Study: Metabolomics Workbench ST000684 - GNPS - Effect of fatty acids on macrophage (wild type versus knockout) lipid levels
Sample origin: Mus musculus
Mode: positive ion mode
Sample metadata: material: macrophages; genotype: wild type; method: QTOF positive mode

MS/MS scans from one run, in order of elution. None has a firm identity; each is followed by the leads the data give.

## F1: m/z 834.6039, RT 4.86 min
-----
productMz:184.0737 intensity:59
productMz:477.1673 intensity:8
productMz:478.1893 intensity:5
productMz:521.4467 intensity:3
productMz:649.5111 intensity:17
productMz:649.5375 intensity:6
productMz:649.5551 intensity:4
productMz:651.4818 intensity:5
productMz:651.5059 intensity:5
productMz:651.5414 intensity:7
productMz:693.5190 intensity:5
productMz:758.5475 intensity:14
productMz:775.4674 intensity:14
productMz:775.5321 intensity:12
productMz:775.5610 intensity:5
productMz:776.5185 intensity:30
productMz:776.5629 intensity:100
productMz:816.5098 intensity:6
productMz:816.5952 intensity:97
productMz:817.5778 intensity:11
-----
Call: Ion formula probably C48H85NO8P+. A better scan would help confirm this.

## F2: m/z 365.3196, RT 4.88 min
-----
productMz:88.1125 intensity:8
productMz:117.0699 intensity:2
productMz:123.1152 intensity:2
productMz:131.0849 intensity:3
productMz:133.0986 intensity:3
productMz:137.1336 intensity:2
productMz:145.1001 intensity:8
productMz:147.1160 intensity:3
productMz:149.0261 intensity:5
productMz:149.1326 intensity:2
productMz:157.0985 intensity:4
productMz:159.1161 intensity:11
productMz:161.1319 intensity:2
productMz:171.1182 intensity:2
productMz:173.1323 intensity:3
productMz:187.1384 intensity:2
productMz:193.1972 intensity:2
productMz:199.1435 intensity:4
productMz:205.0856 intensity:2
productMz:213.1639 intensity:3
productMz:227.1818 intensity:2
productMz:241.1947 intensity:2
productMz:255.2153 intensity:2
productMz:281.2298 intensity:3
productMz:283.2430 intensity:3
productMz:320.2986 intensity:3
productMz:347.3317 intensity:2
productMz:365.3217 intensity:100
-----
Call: Ion formula probably C27H41+. Another ion of the same compound would help confirm this.

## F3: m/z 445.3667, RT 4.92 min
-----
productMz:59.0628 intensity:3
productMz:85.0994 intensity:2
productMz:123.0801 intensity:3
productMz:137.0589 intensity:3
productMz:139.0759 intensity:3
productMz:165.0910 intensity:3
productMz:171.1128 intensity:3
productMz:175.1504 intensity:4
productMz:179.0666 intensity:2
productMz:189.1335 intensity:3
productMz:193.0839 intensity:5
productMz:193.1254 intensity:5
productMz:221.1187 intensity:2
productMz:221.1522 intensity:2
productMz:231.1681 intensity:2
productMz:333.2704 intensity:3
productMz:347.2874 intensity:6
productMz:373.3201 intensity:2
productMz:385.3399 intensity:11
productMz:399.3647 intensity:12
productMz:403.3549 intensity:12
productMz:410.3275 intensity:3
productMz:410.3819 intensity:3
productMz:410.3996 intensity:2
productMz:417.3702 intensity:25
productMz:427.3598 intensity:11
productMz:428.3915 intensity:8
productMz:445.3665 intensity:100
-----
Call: Ion formula probably C29H49O3+.

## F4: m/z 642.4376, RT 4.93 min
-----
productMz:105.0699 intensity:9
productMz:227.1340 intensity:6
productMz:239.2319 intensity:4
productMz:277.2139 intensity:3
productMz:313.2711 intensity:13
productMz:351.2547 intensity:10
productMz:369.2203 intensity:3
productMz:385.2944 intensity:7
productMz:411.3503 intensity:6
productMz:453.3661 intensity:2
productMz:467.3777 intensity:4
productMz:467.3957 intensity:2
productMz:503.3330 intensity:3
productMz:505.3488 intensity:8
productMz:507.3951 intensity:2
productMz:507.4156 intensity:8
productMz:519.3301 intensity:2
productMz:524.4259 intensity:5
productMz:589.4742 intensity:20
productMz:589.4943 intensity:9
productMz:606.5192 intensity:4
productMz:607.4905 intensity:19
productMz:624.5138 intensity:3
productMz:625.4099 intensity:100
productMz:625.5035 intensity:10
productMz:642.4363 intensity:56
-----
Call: Neutral losses: NH3 to 625.4099. Fragments with one fitting formula: 105.0699 C8H9+. No formula scored well. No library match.

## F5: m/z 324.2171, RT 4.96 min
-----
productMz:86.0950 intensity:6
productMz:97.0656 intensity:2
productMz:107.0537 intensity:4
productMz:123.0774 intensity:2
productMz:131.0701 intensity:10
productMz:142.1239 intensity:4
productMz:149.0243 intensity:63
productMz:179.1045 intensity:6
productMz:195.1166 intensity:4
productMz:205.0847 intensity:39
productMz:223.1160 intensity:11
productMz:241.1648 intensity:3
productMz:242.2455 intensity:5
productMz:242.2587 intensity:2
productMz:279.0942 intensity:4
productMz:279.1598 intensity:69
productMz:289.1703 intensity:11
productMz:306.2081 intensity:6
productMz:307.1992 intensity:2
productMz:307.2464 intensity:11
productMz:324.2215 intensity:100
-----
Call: Ion formula probably C18H30NO4+. This spectrum alone may not be enough to confirm it.

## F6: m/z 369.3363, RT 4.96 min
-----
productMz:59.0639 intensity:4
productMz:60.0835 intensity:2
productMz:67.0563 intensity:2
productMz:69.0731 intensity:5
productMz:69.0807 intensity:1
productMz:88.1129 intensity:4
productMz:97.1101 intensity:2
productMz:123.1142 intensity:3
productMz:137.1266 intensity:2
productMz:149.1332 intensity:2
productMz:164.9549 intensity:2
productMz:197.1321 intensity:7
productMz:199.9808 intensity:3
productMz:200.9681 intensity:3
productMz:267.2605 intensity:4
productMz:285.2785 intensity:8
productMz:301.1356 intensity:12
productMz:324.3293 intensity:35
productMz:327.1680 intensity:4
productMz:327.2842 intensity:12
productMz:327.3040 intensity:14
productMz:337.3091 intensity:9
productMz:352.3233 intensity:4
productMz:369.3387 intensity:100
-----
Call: Ion formula probably C23H45O3+. A better scan would help confirm this.

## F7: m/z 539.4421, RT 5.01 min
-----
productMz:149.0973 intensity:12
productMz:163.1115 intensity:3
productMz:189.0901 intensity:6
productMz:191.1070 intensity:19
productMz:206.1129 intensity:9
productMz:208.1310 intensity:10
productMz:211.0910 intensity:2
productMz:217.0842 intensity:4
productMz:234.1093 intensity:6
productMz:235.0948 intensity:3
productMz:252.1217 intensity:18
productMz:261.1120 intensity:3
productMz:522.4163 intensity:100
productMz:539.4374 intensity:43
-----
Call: Ion formula probably C31H59N2O5+.
Assigned peaks: 189.0901 C12H13O2+ | 191.1070 C12H15O2+ | 252.1217 C13H18NO4+ | 522.4163 C31H56NO5+ | 539.4374 precursor

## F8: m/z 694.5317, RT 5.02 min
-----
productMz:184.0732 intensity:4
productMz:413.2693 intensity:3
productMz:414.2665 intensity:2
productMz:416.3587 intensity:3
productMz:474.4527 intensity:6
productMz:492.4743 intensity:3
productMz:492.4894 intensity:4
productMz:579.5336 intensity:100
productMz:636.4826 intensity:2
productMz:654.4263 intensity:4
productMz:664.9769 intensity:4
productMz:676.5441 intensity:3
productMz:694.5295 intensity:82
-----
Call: Likely inorganic or metal-containing ion.

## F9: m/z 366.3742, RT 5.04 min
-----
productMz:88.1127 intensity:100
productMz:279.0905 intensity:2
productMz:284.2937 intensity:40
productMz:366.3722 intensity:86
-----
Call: Tentatively N-pentylnonadec-9-enamide, CCCCCCCCCC=CCCCCCCCC(=O)NCCCCC or a related isomer (C24H47NO, [M+H]+).
Assigned peaks: 88.1127 C5H14N+ | 284.2937 C18H38NO+ | 366.3722 precursor
Ranked candidates for C24H47NO [M+H]+: N-pentylnonadec-9-enamide, CCCCCCCCCC=CCCCCCCCC(=O)NCCCCC, p=0.15 | not listed, p=0.85

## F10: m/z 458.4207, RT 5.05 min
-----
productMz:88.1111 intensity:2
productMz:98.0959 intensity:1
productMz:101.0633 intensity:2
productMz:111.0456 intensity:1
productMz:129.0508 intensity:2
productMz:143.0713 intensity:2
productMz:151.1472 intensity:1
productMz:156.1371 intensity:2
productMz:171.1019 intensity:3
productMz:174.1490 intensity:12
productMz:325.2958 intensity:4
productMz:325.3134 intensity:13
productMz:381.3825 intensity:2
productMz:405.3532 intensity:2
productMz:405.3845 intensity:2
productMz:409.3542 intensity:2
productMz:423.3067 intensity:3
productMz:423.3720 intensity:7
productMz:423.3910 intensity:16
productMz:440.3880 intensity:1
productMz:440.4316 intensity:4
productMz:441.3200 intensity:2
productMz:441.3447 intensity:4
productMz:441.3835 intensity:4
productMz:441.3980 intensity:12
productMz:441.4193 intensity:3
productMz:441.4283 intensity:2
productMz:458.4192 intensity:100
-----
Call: Ion formula probably C27H56NO4+. A better scan would help confirm this.

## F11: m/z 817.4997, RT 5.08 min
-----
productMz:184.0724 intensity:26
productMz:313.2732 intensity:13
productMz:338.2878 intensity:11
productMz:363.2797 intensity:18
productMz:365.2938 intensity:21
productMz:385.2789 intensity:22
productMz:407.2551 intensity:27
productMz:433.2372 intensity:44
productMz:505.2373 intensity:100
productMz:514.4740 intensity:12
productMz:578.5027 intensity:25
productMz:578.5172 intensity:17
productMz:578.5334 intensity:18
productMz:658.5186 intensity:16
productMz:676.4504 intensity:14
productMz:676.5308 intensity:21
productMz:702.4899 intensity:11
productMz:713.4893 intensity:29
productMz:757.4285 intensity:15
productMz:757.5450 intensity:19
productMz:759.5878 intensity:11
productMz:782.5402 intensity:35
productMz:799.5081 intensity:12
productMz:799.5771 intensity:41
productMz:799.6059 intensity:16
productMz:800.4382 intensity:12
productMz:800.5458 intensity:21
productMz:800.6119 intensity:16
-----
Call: Ion formula probably C44H75NaO10P+.

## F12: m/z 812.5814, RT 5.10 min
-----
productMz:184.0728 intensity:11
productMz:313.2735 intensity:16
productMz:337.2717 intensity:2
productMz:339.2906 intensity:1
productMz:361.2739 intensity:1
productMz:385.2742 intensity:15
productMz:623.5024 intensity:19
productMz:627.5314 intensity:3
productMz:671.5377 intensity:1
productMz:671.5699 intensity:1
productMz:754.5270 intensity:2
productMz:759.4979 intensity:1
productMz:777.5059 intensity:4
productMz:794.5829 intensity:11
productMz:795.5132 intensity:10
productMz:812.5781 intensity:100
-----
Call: Ion formula probably C45H83NO9P+.
Assigned peaks: 184.0728 C5H15NO4P+ | 313.2735 C19H37O3+ | 337.2717 C21H37O3+ | 361.2739 C23H37O3+ | 385.2742 C25H37O3+ | 627.5314 C41H71O4+ | 671.5699 C40H80O5P+ | 812.5781 precursor

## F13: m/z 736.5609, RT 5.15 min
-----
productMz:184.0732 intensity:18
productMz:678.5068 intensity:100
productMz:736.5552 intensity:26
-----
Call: Ion formula probably C44H71N7NaO+. A better scan would help confirm this.
Assigned peaks: 184.0732 C10H11NNaO+ | 678.5068 C42H65N5NaO+ | 736.5552 precursor

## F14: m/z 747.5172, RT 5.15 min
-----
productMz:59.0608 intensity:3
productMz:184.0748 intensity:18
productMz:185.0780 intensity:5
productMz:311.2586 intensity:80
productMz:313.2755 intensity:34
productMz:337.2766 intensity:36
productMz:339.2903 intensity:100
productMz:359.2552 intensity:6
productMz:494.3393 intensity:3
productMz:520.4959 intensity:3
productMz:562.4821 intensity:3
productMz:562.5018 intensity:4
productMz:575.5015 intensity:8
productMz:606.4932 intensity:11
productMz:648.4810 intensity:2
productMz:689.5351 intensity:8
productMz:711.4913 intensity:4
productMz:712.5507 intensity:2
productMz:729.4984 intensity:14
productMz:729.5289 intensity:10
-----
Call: Ion formula probably C40H76O10P+. Likely class: Glycerophospholipids. Another ion of the same compound would help confirm this.
Assigned peaks: 311.2586 C19H35O3+ | 339.2903 C21H39O3+ | 575.5015 C37H67O4+ | 711.4913 C40H72O8P+

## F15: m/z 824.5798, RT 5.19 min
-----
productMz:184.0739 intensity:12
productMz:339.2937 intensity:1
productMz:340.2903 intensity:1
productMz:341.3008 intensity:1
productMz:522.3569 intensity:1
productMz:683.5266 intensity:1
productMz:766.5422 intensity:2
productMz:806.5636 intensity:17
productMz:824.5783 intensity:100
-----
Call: Ion formula probably C46H83NO9P+.
Assigned peaks: 184.0739 C5H15NO4P+ | 683.5266 C43H71O6+ | 806.5636 C46H81NO8P+ | 824.5783 precursor
